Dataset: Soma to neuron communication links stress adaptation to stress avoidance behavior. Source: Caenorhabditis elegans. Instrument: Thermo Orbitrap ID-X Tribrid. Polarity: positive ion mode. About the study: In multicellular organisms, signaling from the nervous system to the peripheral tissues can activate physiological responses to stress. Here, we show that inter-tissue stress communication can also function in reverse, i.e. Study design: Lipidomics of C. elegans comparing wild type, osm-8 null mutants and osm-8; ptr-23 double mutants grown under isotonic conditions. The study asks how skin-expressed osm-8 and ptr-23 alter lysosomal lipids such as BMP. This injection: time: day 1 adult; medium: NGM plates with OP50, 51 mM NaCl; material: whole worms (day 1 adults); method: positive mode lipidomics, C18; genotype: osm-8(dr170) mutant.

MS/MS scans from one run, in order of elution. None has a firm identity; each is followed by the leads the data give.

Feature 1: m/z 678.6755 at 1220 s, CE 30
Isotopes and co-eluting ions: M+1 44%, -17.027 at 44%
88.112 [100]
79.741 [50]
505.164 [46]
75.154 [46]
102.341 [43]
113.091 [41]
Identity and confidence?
Best ion formula, uncertain: C44H88NO3+. Much of the strong signal is not assigned to this ion.

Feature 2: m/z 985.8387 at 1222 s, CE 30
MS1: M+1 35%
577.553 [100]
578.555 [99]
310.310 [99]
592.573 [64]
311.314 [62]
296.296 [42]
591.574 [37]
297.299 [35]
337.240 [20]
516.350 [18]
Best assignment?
A weak lead: HexCer 51:2;O4, C57H109NO10, [M+NH4]+.

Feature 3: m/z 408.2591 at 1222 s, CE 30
88.112 [100] [C5H14N+]
195.124 [70] [C11H17NO2+•]
89.059 [69] [C4H9O2+]
102.128 [62] [C6H16N+]
103.112 [59] [C6H15O+]
361.718 [52]
Identity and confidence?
Best ion formula, uncertain: C19H38NO8+. Confidence 0.66. The spectrum may be mixed.

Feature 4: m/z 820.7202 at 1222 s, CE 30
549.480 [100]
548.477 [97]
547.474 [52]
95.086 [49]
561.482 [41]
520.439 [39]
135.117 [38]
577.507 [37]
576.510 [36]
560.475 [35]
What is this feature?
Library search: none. Formula: undetermined. Fragments with one fitting formula: 135.117 C10H15+, 95.086 C7H11+.

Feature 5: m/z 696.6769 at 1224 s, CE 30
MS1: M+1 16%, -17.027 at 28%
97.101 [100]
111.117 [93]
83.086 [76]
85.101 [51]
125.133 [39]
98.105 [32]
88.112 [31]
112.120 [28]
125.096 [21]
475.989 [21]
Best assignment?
Best ion formula, uncertain: C44H88NO4+. What was isolated is the M+2 isotope of that ion. Confidence 0.73.

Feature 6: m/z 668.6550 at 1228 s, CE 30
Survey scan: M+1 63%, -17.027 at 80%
97.101 [100] [C7H13+]
88.112 [99]
102.128 [94]
224.104 [92]
186.920 [77]
Identity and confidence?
Best ion formula, uncertain: C42H86NO4+. Likely class: Glycerolipids. Confidence 0.72.

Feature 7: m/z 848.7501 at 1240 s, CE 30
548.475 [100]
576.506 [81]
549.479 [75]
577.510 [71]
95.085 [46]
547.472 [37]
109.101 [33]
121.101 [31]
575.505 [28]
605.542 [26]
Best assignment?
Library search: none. Formula: undetermined. Fragments with one fitting formula: 121.101 C9H13+, 109.101 C8H13+, 95.085 C7H11+.

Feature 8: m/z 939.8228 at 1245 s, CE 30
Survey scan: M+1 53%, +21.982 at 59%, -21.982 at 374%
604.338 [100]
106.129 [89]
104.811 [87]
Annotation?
Best ion formula, uncertain: C60H108NO6+. What was isolated is the M+1 isotope of that ion.

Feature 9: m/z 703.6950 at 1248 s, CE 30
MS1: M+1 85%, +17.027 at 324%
95.085 [100] [C7H11+]
97.101 [89] [C7H13+]
109.101 [69] [C8H13+]
88.112 [57]
111.117 [55] [C8H15+]
83.085 [53] [C6H11+]
133.087 [49]
373.028 [42]
103.051 [42]
Which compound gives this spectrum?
Best ion formula, uncertain: C47H91O3+. Another ion of the same compound would help confirm this. Confidence 0.52.

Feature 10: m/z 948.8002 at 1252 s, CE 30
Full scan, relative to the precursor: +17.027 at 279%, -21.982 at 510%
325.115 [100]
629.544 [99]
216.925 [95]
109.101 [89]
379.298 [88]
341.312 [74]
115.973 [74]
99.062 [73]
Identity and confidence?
Best ion formula, uncertain: C61H106NO6+.

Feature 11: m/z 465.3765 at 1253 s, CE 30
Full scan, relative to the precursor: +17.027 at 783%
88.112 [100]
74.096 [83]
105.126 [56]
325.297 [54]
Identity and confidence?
The ion is C28H50NO4+. What was isolated is the M+1 isotope of that ion. Confidence 0.96.

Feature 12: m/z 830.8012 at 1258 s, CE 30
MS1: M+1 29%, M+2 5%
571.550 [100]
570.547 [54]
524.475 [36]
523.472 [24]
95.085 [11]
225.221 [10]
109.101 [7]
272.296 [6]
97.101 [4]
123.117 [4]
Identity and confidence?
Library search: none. Formula: undetermined. Fragments with one fitting formula: 109.101 C8H13+, 95.085 C7H11+.

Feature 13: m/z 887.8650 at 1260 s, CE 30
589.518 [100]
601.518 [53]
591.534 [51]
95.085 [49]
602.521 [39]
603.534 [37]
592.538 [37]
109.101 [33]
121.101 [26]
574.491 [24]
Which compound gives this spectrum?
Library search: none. Formula: undetermined. Fragments with one fitting formula: 121.101 C9H13+, 109.101 C8H13+, 95.085 C7H11+. The spectrum may be mixed.

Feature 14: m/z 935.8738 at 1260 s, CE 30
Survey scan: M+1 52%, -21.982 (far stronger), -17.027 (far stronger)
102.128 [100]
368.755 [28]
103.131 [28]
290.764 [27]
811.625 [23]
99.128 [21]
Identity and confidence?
The ion is C58H115N2O6+. Another ion of the same compound would help confirm this. Much of the strong signal is not assigned to this ion.

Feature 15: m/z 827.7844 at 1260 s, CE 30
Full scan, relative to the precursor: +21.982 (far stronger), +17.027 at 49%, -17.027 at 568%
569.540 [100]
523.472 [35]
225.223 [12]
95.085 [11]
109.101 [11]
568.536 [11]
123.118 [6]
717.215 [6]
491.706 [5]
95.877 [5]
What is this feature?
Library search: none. Formula: undetermined. Fragments with one fitting formula: 109.101 C8H13+, 95.085 C7H11+.

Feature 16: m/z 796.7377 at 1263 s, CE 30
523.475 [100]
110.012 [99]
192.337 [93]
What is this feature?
Best ion formula, uncertain: C49H98NO6+. This scan alone may not settle the call. Much of the strong signal is not assigned to this ion.

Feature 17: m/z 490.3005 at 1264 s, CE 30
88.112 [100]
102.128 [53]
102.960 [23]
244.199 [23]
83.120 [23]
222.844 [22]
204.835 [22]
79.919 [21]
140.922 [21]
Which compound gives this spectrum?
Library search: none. Formula: undetermined. Fragments with one fitting formula: 102.128 C6H16N+, 88.112 C5H14N+. The spectrum may be mixed.

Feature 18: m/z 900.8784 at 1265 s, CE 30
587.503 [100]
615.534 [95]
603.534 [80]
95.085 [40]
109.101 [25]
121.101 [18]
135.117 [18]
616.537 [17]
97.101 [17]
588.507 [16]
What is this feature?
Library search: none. Formula: undetermined. Fragments with one fitting formula: 135.117 C10H15+, 121.101 C9H13+, 109.101 C8H13+, 97.101 C7H13+, 95.085 C7H11+. The spectrum may be mixed.

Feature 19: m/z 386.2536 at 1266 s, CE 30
88.112 [100] [C5H14N+]
102.127 [41] [C6H16N+]
81.025 [28]
363.992 [27]
158.190 [27] [C10H24N+]
231.855 [26]
97.064 [24] [C6H9O+]
Annotation?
Best ion formula, uncertain: C20H36NO6+. This scan alone may not settle the call. Confidence 0.88.

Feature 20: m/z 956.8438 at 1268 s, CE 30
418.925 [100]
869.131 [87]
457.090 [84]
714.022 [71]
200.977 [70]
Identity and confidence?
Best ion formula, uncertain: C61H112NO6+. What was isolated is the M+2 isotope of that ion.

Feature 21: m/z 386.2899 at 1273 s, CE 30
102.127 [100] [C6H16N+]
88.112 [82] [C5H14N+]
94.299 [50]
75.982 [43]
120.178 [38]
Identity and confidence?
Best ion formula, uncertain: C21H40NO5+. Confidence 0.68.
Chance of each structure for C21H36O5 [M+NH4]+: 26% Carboprost, CCCCCC(C)(O)C=CC1C(O)CC(O)C1CC=CCCCC(=O)O; 74% something else

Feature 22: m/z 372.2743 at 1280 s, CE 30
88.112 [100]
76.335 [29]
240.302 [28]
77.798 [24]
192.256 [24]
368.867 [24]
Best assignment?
Best ion formula, uncertain: C20H38NO5+. Much of the strong signal is not assigned to this ion.

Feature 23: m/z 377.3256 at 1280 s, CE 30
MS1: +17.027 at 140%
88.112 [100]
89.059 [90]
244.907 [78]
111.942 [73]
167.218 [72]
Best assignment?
Best ion formula, uncertain: C21H45O5+. Another ion of the same compound would help confirm this. Much of the strong signal is not assigned to this ion.

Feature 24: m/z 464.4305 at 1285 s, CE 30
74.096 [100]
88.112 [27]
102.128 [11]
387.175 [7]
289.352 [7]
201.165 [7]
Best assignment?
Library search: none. Formula: undetermined. Fragments with one fitting formula: 102.128 C6H16N+, 88.112 C5H14N+, 74.096 C4H12N+. The spectrum may be mixed.

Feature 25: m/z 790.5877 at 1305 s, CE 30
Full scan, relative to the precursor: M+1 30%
133.086 [100] [C6H13O3+]
89.060 [86] [C4H9O2+]
177.111 [68] [C8H17O4+]
537.604 [46]
229.841 [46]
207.913 [45]
Best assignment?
Best ion formula, uncertain: C39H84NO14+. The call may need more than this one scan. Confidence 0.74.
Chance of each structure for C39H80O14 [M+NH4]+: 17% CCCCCCCCCCCCCOCCOCCOCCOCCOCCOCCOCCOCCOCCOCCOCCOCCOCCO; 3% CC(C)CCCCCCCCCCOCCOCCOCCOCCOCCOCCOCCOCCOCCOCCOCCOCCOCCO; 80% something else

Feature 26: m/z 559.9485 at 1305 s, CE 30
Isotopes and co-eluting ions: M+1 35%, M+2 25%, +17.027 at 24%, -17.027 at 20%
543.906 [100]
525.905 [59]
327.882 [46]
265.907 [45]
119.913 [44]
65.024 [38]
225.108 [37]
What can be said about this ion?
Likely inorganic or metal-containing ion. Confidence 0.65.

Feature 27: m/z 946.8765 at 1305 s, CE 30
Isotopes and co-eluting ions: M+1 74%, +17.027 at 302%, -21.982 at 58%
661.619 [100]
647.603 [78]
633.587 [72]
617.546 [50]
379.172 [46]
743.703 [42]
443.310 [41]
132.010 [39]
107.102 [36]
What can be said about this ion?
The ion is C60H116NO6+. This scan alone may not settle the call.

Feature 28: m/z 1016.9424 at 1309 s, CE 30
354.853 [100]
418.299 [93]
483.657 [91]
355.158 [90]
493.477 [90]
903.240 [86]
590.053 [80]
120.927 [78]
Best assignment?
Best ion formula, uncertain: C65H124NO6+. What was isolated is the M+2 isotope of that ion.

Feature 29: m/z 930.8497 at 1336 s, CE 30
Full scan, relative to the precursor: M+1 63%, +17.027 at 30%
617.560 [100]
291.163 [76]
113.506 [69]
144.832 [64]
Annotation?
The ion is C59H112NO6+. This scan alone may not settle the call.

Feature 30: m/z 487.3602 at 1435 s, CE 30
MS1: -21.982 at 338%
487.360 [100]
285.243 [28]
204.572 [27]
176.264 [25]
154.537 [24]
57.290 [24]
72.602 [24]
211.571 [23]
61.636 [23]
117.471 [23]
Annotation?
The ion is C25H52NaO7+. Another ion of the same compound would help confirm this. Much of the strong signal is not assigned to this ion.
